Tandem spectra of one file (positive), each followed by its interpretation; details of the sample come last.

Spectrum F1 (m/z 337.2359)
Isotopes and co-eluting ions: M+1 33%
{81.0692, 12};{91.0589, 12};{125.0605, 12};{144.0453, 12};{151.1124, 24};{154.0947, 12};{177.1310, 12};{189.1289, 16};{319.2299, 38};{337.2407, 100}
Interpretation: Ion formula C20H33O4+; adduct and structure open. Observed at 65 s.

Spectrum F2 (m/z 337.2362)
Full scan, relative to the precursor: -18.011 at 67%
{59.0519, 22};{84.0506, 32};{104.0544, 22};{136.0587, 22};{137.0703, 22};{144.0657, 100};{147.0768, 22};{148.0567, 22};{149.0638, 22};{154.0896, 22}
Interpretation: Ion formula C20H33O4+; adduct and structure open. A better scan would help confirm this. Some main peaks are unassigned, so the spectrum may be mixed. Observed at 57 s.

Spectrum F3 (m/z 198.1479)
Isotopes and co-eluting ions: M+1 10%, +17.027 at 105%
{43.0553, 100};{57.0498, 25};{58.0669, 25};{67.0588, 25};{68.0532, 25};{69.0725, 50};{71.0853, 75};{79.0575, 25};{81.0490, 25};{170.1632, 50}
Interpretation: Best ion formula, uncertain: C11H20NO2+. Some main peaks are unassigned, so the spectrum may be mixed. Observed at 57 s.

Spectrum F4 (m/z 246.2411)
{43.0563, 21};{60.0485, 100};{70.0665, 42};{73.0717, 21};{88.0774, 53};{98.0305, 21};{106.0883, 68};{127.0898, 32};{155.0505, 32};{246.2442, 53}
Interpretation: Best ion formula, uncertain: C14H32NO2+. Some main peaks are unassigned, so the spectrum may be mixed. Observed at 58 s.

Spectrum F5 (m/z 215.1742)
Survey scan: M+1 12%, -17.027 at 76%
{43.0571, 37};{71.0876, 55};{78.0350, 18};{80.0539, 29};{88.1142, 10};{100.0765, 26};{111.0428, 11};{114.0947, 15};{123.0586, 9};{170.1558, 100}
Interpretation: Best ion formula, uncertain: C11H23N2O2+. This ion alone may not settle the call. (p = 0.74). Observed at 65 s.
Fragment ions: m/z 170.1558 C10H20NO+ loss of CH3NO; m/z 100.0765 C5H10NO+; m/z 88.1142 C5H14N+; m/z 78.0350 C5H4N+; m/z 71.0876 C5H11+

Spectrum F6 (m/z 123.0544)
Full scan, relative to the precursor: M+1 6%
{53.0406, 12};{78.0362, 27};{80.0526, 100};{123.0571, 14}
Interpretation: Best ion formula, uncertain: C6H7N2O+. This spectrum alone may not be enough to confirm it. Some main peaks are unassigned, so the spectrum may be mixed. Observed at 65 s.

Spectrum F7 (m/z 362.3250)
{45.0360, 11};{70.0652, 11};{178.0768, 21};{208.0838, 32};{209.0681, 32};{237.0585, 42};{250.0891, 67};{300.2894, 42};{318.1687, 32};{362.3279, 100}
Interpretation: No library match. Formula: undetermined. Fragments with one fitting formula: 70.0652 C4H8N+. Observed at 56 s.

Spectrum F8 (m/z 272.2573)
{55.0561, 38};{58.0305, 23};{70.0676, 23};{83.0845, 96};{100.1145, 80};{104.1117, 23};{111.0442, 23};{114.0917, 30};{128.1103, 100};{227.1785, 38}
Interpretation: Best ion formula, uncertain: C16H34NO2+. Some main peaks are unassigned, so the spectrum may be mixed. Observed at 64 s.

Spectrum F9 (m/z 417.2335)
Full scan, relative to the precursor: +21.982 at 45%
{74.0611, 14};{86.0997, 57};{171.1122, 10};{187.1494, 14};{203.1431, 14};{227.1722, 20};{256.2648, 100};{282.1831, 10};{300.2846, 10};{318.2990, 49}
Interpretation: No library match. Formula: undetermined. Fragments with one fitting formula: 74.0611 C3H8NO+. Observed at 65 s.

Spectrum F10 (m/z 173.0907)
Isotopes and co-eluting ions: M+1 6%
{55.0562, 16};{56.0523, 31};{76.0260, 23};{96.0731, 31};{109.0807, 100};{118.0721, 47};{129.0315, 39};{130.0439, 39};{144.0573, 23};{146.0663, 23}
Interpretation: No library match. Formula: undetermined. Observed at 62 s.

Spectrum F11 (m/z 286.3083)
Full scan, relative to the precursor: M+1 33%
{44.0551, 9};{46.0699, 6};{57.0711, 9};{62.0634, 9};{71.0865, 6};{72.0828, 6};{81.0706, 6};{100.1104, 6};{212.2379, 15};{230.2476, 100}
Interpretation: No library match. Tentative formulas, best first: C18H40NO+ (51% of fragment height). Mass differences fit C4H8 to 230.2476. Fragments with one fitting formula: 81.0706 C6H9+, 72.0828 C4H10N+, 71.0865 C5H11+, 57.0711 C4H9+. Observed at 58 s.

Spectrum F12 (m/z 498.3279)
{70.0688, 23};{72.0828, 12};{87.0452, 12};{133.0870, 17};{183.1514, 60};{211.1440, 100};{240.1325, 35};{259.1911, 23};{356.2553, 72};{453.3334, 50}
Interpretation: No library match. Formula: undetermined. Fragments with one fitting formula: 87.0452 C4H7O2+, 72.0828 C4H10N+. Observed at 63 s.

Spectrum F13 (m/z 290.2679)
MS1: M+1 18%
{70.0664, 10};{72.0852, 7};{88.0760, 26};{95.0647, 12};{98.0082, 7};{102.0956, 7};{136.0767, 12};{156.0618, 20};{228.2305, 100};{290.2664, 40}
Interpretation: Best ion formula, uncertain: C16H36NO3+. This spectrum alone may not be enough to confirm it. Observed at 57 s.

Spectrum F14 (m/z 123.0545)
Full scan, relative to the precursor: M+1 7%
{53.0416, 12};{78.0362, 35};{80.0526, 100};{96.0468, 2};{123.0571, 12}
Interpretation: Best ion formula, uncertain: C6H7N2O+. This spectrum alone may not be enough to confirm it. Some main peaks are unassigned, so the spectrum may be mixed. Observed at 64 s.

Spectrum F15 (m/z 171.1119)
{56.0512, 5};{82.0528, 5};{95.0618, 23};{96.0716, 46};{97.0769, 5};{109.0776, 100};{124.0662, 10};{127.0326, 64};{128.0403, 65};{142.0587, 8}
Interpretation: Likely formula C8H14N2O2 ([M+H]+, ion C8H15N2O2+). Some main peaks are unassigned, so the spectrum may be mixed. Observed at 63 s.

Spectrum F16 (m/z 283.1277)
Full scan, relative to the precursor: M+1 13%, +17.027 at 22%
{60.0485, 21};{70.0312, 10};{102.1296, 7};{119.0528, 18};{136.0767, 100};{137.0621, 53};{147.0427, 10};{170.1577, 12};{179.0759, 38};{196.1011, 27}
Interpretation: Likely formula C13H18N2O5 ([M+H]+, ion C13H19N2O5+). A better scan would help confirm this. (p = 0.93). Observed at 57 s.
Fragment ions: m/z 147.0427 C4H7N2O4+; m/z 137.0621 C8H9O2+; m/z 136.0767 C8H10NO+
Structure candidates for C13H18N2O5 [M+H]+, most likely first: 44% tyrosylthreonine, CC(O)C(NC(=O)C(N)Cc1ccc(O)cc1)C(=O)O; 56% none of these

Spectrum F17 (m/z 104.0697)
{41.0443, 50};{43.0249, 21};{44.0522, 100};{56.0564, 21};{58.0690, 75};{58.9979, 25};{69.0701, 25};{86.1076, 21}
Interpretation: Best ion formula, uncertain: C4H10NO2+. Some main peaks are unassigned, so the spectrum may be mixed. Observed at 64 s.

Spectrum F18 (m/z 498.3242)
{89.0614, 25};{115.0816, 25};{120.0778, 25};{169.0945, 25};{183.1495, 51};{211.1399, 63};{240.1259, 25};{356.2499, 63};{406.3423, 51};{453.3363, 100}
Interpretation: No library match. Formula: undetermined. Fragments with one fitting formula: 89.0614 C4H9O2+. Observed at 60 s.

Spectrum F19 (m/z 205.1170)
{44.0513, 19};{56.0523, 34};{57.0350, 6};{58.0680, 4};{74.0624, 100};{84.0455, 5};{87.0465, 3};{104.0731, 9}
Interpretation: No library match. Formula: undetermined. Observed at 59 s.

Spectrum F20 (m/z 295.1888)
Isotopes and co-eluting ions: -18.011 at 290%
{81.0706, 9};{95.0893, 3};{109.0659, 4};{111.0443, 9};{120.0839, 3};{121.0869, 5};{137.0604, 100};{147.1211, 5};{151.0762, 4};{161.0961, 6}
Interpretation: Likely formula C17H26O4 ([M+H]+, ion C17H27O4+). (p = 0.82). Observed at 57 s.
Fragment ions: m/z 161.0961 C11H13O+; m/z 137.0604 C8H9O2+; m/z 121.0869 C5H13O3+; m/z 111.0443 C6H7O2+; m/z 81.0706 C6H9+

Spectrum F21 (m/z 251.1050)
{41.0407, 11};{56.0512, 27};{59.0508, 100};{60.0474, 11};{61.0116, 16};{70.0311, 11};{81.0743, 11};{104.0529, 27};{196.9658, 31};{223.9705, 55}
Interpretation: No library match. Formula: undetermined. Fragments with one fitting formula: 59.0508 C3H7O+, 56.0512 C3H6N+. Observed at 56 s.

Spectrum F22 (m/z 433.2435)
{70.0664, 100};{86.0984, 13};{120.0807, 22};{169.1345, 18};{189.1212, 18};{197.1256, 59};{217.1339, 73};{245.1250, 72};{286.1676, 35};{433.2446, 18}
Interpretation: Likely formula C22H32N4O5 ([M+H]+, ion C22H33N4O5+). Class: Polypeptides. A better scan would help confirm this. (p = 0.92). Observed at 63 s.
Fragment ions: m/z 433.2446 C22H33N4O5+ (precursor); m/z 286.1676 C14H24NO5+; m/z 245.1250 C9H17N4O4+; m/z 217.1339 C13H17N2O+; m/z 197.1256 C5H17N4O4+; m/z 169.1345 C9H17N2O+; m/z 120.0807 C8H10N+; m/z 86.0984 C5H12N+; m/z 70.0664 C4H8N+
Structure candidates for C22H32N4O5 [M+H]+, most likely first: 20% CC(NC(=O)C(NC(=O)C1CCCN1C(=O)C(N)Cc1ccccc1)C(C)C)C(=O)O (in silico); 80% none of these

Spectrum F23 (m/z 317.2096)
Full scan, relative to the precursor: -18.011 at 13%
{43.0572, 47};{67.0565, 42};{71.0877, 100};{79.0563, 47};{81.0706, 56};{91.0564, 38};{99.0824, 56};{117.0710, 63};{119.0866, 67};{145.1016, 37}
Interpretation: Best ion formula, uncertain: C20H29O3+. (p = 0.87). Observed at 62 s.
Fragment ions: m/z 145.1016 C11H13+; m/z 119.0866 C9H11+; m/z 117.0710 C9H9+; m/z 99.0824 C6H11O+; m/z 91.0564 C7H7+; m/z 81.0706 C6H9+; m/z 79.0563 C6H7+; m/z 71.0877 C5H11+

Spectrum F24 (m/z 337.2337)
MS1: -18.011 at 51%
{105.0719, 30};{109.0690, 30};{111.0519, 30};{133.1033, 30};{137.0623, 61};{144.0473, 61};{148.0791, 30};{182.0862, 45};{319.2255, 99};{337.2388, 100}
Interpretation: Ion formula C20H33O4+; adduct and structure open. A better scan would help confirm this. Some main peaks are unassigned, so the spectrum may be mixed. Observed at 61 s.

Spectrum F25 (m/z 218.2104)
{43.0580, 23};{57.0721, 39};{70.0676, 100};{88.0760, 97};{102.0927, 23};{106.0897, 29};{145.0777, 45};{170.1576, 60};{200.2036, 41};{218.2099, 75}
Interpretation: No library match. Formula: undetermined. Mass differences fit H2O to 200.2036. Fragments with one fitting formula: 88.0760 C4H10NO+. Observed at 65 s.

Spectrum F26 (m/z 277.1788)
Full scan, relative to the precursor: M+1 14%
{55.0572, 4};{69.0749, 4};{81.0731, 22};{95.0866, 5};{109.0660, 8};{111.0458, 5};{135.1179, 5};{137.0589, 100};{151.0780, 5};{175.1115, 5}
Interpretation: Best ion formula, uncertain: C17H25O3+. This ion alone may not settle the call. Observed at 58 s.

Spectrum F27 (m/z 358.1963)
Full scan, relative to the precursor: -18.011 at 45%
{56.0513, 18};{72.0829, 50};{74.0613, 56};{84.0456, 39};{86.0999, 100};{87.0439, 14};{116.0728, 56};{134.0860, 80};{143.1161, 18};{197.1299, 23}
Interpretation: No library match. Formula: undetermined. Fragments with one fitting formula: 116.0728 C5H10NO2+, 87.0439 C4H7O2+, 84.0456 C4H6NO+, 74.0613 C3H8NO+, 72.0829 C4H10N+, 56.0513 C3H6N+. Observed at 61 s.

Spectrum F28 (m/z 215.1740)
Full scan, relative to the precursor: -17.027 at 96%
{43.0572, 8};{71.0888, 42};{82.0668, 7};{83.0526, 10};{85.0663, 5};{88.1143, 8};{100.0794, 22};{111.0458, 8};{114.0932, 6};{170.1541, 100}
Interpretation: Best ion formula, uncertain: C11H23N2O2+. This ion alone may not settle the call. (p = 0.78). Observed at 57 s.
Fragment ions: m/z 170.1541 C10H20NO+ loss of CH3NO; m/z 114.0932 C6H12NO+; m/z 111.0458 C6H7O2+; m/z 88.1143 C5H14N+; m/z 85.0663 C5H9O+; m/z 82.0668 C5H8N+

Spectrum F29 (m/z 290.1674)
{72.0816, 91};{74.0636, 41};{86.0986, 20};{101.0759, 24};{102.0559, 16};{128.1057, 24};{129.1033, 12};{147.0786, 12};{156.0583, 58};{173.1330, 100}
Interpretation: Likely formula C12H23N3O5 ([M+H]+, ion C12H24N3O5+). A better scan would help confirm this. (p = 0.90). Observed at 63 s.
Fragment ions: m/z 147.0786 C5H11N2O3+; m/z 129.1033 C6H13N2O+; m/z 102.0559 C4H8NO2+; m/z 86.0986 C5H12N+; m/z 72.0816 C4H10N+
Structure candidates for C12H23N3O5 [M+H]+, most likely first: 6% Ser-Ile-Ala, CCC(C)C(NC(=O)C(N)CO)C(=O)NC(C)C(=O)O; 5% Leu-Ser-Ala, CC(C)CC(N)C(=O)NC(CO)C(=O)NC(C)C(=O)O; 4% Ser-Leu-Ala, CC(C)CC(NC(=O)C(N)CO)C(=O)NC(C)C(=O)O; 85% none of these

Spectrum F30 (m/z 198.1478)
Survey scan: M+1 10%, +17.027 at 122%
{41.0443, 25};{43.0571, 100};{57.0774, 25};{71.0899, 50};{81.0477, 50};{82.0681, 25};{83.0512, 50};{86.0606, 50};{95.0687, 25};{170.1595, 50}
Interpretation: Best ion formula, uncertain: C11H20NO2+. Some main peaks are unassigned, so the spectrum may be mixed. Observed at 64 s.

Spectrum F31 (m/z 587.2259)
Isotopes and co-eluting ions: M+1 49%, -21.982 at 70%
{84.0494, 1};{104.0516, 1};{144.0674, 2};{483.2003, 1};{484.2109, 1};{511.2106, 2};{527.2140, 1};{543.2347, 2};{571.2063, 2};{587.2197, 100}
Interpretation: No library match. Formula: undetermined. Mass differences fit C2H4O2 to 527.2140. Observed at 58 s.

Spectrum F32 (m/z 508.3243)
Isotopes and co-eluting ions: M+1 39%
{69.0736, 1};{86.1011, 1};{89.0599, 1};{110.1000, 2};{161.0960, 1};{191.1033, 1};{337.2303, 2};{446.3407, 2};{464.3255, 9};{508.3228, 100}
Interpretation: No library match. Formula: undetermined. Fragments with one fitting formula: 89.0599 C4H9O2+. Observed at 65 s.

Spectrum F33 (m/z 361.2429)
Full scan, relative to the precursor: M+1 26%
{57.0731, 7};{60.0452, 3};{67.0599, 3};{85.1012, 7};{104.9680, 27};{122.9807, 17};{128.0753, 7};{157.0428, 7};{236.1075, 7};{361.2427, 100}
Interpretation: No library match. Formula: undetermined. Fragments with one fitting formula: 85.1012 C6H13+, 60.0452 C2H6NO+. Observed at 64 s.

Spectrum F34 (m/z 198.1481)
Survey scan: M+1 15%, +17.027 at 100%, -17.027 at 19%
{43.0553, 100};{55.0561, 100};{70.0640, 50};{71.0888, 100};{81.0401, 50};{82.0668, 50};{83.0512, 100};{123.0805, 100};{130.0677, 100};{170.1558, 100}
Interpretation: Best ion formula, uncertain: C11H20NO2+. Some main peaks are unassigned, so the spectrum may be mixed. Observed at 55 s.

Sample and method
Source: Haliotis discus hannai
MS platform: ABI Sciex 5600 TripleTOF
Study design: Juvenile Pacific abalone were acclimated at 10 °C or 30 °C for 62 days, then exposed to acute 31 °C heat stress. Hepatopancreas metabolomes were compared before and after heat exposure to study metabolic adaptation to heat.
Material: hepatopancreas
Acclimation: 30 °C for 62 days
Treatment: 31 °C acute heat for 3 hours
Method: positive ion mode, HILIC
This injection: chromatography: HILIC; Acquity UPLC BEH Amide (100 x 2.1mm, 1.7µm)
Study: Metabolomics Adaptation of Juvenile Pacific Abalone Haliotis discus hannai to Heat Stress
